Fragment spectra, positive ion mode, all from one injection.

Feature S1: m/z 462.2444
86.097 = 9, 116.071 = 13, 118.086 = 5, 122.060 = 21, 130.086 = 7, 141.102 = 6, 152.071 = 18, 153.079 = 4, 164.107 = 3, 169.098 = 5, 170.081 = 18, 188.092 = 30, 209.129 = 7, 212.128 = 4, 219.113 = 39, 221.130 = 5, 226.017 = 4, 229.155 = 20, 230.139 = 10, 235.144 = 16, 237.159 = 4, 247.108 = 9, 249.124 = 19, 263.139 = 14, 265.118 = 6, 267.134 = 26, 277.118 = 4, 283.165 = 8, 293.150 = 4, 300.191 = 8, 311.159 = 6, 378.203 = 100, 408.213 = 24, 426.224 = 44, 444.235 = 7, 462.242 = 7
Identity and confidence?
Tentative composition C20H36N3O9+. A better scan would help confirm this. (p = 0.70). Retention time: 78 s.
Annotated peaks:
  462.242: C20H36N3O9+ (precursor)
  444.235: C20H34N3O8+ (loss of H2O)
  426.224: C20H32N3O7+ (loss of 2 H2O)
  408.213: C20H30N3O6+ (loss of 3 H2O)
  378.203: C19H28N3O5+ (loss of CH8O4)
  311.159: C15H23N2O5+ (loss of C5H13NO4)
  300.191: C14H26N3O4+ (loss of C6H10O5)
  283.165: C14H23N2O4+ (loss of C6H13NO5)
  267.134: C13H19N2O4+ (loss of C7H17NO5)
  249.124: C13H17N2O3+
  247.108: C13H15N2O3+
  235.144: C13H19N2O2+
  230.139: C11H20NO4+
  229.155: C11H21N2O3+
  221.130: C12H17N2O2+
  219.113: C12H15N2O2+
  209.129: C11H17N2O2+
  188.092: C8H14NO4+
  170.081: C8H12NO3+
  169.098: C8H13N2O2+
  152.071: C8H10NO2+
  141.102: C7H13N2O+
  130.086: C6H12NO2+
  122.060: C7H8NO+
  118.086: C5H12NO2+
  116.071: C5H10NO2+
  86.097: C5H12N+
Ranked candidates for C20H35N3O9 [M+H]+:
  CCC(C)C(NCC(=O)C(O)C(O)C(O)CO)C(=O)N1CCCC1C(=O)NC(C)C(=O)O (in silico), p=0.06
  CC(C)CC(NCC(=O)C(O)C(O)C(O)CO)C(=O)N1CCCC1C(=O)NC(C)C(=O)O (in silico), p=0.06
  none of these, p=0.88

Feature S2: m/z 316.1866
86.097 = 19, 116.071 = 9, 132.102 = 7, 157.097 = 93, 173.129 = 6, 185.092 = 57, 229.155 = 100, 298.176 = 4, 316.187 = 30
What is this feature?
Ion C14H26N3O5+, likely [M+H]+ of C14H25N3O5; structure open. (p = 1.00). Retention time: 77 s.
Annotated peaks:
  316.187: C14H26N3O5+ (precursor)
  298.176: C14H24N3O4+ (loss of H2O)
  229.155: C11H21N2O3+ (loss of C3H5NO2)
  185.092: C8H13N2O3+ (loss of C6H13NO2)
  173.129: C8H17N2O2+ (loss of C6H9NO3)
  157.097: C7H13N2O2+ (loss of C7H13NO3)
  132.102: C6H14NO2+ (loss of C8H12N2O3)
  116.071: C5H10NO2+
  86.097: C5H12N+
Ranked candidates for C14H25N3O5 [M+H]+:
  Ser-Pro-Ile, CCC(C)C(NC(=O)C1CCCN1C(=O)C(N)CO)C(=O)O, p=0.30
  Ser-Pro-Leu, CC(C)CC(NC(=O)C1CCCN1C(=O)C(N)CO)C(=O)O, p=0.21
  none of these, p=0.49

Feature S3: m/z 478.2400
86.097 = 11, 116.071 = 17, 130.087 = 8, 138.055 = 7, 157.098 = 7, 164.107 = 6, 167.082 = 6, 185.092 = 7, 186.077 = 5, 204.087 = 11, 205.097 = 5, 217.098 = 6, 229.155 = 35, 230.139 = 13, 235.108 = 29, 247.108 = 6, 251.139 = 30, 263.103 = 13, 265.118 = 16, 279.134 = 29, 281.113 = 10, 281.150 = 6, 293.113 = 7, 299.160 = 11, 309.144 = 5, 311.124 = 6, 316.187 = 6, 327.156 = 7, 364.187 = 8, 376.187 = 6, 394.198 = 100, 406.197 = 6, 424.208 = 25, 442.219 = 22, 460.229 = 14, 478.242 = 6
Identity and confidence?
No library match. Formula: undetermined. Precursor loses H2O to 460.229, 2 H2O to 442.219, 3 H2O to 424.208. Small ions: 167.082 C8H11N2O2+, 138.055 C7H8NO2+, 130.087 C6H12NO2+, 116.071 C5H10NO2+, 86.097 C5H12N+. Retention time: 78 s.

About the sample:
Sample origin: Zea mays, Bacillus subtilis
Acquired on: Q-Exactive
Preparation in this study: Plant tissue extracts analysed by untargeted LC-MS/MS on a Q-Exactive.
Sample: material: seed; time: time point T4
Study: Corn Time Laps II
Tags: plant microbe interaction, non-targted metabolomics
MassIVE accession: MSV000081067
